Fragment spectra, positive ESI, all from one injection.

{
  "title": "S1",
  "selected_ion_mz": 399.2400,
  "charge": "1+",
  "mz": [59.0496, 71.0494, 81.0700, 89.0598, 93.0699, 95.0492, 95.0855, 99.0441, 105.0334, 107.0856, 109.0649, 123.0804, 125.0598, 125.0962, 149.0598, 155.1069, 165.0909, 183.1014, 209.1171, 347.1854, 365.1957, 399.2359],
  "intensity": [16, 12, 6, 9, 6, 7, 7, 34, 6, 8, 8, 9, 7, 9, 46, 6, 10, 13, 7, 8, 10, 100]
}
Tentative composition C21H35O7+. tR 2.9 min.
Structure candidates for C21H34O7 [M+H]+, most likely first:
- 0.46 CCCCOCCOCCOCCOCCOCCOC(=O)c1ccccc1
- 0.54 not listed
Peaks:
- 59.0496 C3H7O+
- 71.0494 C4H7O+
- 81.0700 C6H9+
- 89.0598 C4H9O2+
- 93.0699 C7H9+
- 95.0492 C6H7O+
- 95.0855 C7H11+
- 99.0441 C5H7O2+
- 105.0334 C7H5O+
- 107.0856 C8H11+
- 109.0649 C7H9O+
- 123.0804 C8H11O+
- 125.0598 C7H9O2+
- 125.0962 C8H13O+
- 149.0598 C9H9O2+
- 155.1069 C9H15O2+
- 165.0909 C10H13O2+
- 183.1014 C10H15O3+
- 209.1171 C12H17O3+
- 347.1854 C20H27O5+ loss of CH8O2
- 365.1957 C20H29O6+ loss of CH6O
- 399.2359 C21H35O7+ precursor

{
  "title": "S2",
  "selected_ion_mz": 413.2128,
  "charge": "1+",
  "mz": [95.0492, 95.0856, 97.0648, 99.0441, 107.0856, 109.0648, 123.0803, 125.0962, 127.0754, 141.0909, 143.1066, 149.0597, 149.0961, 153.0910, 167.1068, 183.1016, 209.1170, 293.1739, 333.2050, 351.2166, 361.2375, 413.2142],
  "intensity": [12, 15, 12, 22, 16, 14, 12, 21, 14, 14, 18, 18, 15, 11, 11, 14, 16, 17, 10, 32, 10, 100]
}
Ion C19H34NaO8+, likely [M+Na]+ of C19H34O8; structure open. This scan alone may not settle the call. tR 2.8 min.
Peaks:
- 95.0492 C6H7O+
- 95.0856 C7H11+
- 97.0648 C6H9O+
- 99.0441 C5H7O2+
- 107.0856 C8H11+
- 109.0648 C7H9O+
- 123.0803 C8H11O+
- 125.0962 C8H13O+
- 127.0754 C7H11O2+
- 141.0909 C8H13O2+
- 143.1066 C8H15O2+
- 149.0597 C9H9O2+
- 149.0961 C10H13O+
- 153.0910 C9H13O2+
- 167.1068 C10H15O2+
- 183.1016 C10H15O3+
- 209.1170 C12H17O3+
- 333.2050 C18H30NaO4+ loss of CH4O4
- 413.2142 C19H34NaO8+ precursor

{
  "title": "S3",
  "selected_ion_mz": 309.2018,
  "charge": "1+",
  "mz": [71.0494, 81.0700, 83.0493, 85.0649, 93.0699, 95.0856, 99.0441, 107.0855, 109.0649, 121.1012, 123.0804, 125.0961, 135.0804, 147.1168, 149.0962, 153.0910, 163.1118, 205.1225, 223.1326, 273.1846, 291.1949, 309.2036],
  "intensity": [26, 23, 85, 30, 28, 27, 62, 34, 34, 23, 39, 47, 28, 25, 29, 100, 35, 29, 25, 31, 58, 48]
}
Low-mass fragments fit 107.0855 C8H11+, 95.0856 C7H11+, 93.0699 C7H9+, 81.0700 C6H9+, 71.0494 C4H7O+. Formula candidates: C13H29N2O6+ (score 0.42, explains 85%). tR 2.8 min.

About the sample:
Source: Homo sapiens
Instrument: Q Exactive
Sample metadata: time: day 5; method: C18 reverse phase, positive ESI, Q Exactive; extract: ethanol-water (9:1); material: arm skin swab
